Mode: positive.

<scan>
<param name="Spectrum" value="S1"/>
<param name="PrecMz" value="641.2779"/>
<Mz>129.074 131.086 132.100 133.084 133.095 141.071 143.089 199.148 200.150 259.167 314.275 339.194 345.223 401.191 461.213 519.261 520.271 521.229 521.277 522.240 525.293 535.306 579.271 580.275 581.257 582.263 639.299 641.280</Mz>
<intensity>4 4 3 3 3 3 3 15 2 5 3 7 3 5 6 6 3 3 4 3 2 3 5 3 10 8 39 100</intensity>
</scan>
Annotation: Neutral losses: C2H4O2 to 581.257, C6H12O6 to 461.213. By mass alone: 131.086 C10H11+. It comes off at 312 s.

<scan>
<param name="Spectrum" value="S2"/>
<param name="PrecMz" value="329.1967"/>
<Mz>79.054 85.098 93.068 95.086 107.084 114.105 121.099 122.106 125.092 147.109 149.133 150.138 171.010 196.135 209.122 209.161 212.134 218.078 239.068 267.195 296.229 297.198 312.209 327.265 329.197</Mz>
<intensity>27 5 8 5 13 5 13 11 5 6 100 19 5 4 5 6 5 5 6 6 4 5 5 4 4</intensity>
<annotation>"C6H7+" "" "" "C7H11+" "" "" "" "" "" "" "C11H17+" "" "" "" "" "" "" "" "" "C16H27O3+ (loss of CH2O3)" "" "" "" "" "precursor"</annotation>
</scan>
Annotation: Ion C17H29O6+, likely [M+H]+ of C17H28O6; structure open. This scan alone may not settle the call. It comes off at 312 s.

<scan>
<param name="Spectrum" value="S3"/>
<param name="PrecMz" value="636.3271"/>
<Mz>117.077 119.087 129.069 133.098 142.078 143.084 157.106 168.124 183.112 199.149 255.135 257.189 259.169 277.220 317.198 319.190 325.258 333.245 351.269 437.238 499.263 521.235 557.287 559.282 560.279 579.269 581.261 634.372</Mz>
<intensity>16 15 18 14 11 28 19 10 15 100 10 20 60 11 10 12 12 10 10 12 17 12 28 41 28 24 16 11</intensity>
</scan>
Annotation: By mass alone: 168.124 C7H14N5+. It comes off at 312 s.

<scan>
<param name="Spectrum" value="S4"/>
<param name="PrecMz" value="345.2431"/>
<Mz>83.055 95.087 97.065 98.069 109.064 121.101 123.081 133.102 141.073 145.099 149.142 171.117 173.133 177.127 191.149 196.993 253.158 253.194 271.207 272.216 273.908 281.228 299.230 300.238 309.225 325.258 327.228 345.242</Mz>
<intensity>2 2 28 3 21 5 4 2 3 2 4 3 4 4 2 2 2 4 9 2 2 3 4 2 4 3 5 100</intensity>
<annotation>"" "" "C6H9O+" "" "C7H9O+" "C9H13+" "C8H11O+" "" "" "" "" "C13H15+" "C13H17+" "C12H17O+" "" "" "" "C19H25+ (loss of C3H8O3)" "" "" "" "" "" "" "" "" "" "precursor"</annotation>
</scan>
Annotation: Ion C22H33O3+, likely [M+H]+ of C22H32O3; structure open. Class: Steroids and steroid derivatives. This scan alone may not settle the call. It comes off at 314 s.
Possible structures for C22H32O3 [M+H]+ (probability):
0.08 CC1CC2C3CCC4=CC(=O)CCC4(C)C3CCC2(C)C1C(=O)CO
0.07 3-oxo-23,24-bisnor-4-cholenoate, CC(C(=O)O)C1CCC2C3CCC4=CC(=O)CCC4(C)C3CCC12C
0.07 Testosterone propionate, CCC(=O)OC1CCC2C3CCC4=CC(=O)CCC4(C)C3CCC12C
0.78 none of these

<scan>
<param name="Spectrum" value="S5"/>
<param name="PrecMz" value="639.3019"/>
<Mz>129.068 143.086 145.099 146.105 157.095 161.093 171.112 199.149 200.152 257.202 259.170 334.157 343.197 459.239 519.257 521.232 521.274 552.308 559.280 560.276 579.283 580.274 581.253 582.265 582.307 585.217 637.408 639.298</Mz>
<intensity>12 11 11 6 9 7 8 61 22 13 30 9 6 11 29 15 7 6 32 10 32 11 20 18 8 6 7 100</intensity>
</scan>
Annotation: Best ion formula, uncertain: C30H48NaO13+. This scan alone may not settle the call. It comes off at 314 s.

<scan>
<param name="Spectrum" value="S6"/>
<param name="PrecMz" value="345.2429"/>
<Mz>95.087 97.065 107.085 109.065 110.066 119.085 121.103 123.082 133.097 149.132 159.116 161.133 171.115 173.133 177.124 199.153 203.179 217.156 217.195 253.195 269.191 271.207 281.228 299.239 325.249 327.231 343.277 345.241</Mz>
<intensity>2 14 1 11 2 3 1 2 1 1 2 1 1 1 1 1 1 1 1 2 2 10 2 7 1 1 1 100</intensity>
<annotation>"" "C6H9O+" "C8H11+" "C7H9O+" "" "C9H11+" "" "" "" "C11H17+" "C12H15+" "C12H17+" "" "C13H17+" "" "" "C15H23+" "" "C16H25+" "C19H25+ (loss of C3H8O3)" "" "" "" "" "" "C22H31O2+ (loss of H2O)" "" "precursor"</annotation>
</scan>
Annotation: Composition C22H33O3+; not identified further. Class: Steroids and steroid derivatives. This scan alone may not settle the call. It comes off at 314 s.
Possible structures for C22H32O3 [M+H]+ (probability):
0.10 3-oxo-23,24-bisnor-4-cholenoate, CC(C(=O)O)C1CCC2C3CCC4=CC(=O)CCC4(C)C3CCC12C
0.10 CC12CCC(=O)C=C1CCC1(C)C2CCC2(C)C(C(=O)CO)CCC21
0.05 Testosterone propionate, CCC(=O)OC1CCC2C3CCC4=CC(=O)CCC4(C)C3CCC12C
0.04 COCC(=O)C1CCC2C3CCC4=CC(=O)CCC4(C)C3CCC12C
0.71 none of these

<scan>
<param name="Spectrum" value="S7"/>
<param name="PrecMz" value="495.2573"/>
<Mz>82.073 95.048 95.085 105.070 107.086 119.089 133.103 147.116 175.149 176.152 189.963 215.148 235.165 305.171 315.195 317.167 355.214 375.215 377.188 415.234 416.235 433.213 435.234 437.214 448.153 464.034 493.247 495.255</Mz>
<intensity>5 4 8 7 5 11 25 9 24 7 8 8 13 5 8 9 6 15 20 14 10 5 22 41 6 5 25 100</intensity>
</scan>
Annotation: Best ion formula, uncertain: C24H40NaO9+. This scan alone may not settle the call. It comes off at 315 s.

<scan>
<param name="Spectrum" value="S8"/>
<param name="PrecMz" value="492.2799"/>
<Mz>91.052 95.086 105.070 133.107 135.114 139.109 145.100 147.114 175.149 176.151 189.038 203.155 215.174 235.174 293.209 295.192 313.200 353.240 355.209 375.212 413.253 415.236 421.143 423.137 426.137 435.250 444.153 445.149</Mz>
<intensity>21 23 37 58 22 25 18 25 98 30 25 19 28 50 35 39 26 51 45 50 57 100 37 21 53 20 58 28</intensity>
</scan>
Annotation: Composition C23H42NO10+; not identified further. This scan alone may not settle the call. It comes off at 315 s.

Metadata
Source: Homo sapiens
Mass spectrometer: maXis
Study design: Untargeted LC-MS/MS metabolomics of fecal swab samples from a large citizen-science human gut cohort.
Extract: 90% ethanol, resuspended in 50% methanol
Material: feces
Study: AmericanGut3K dataset
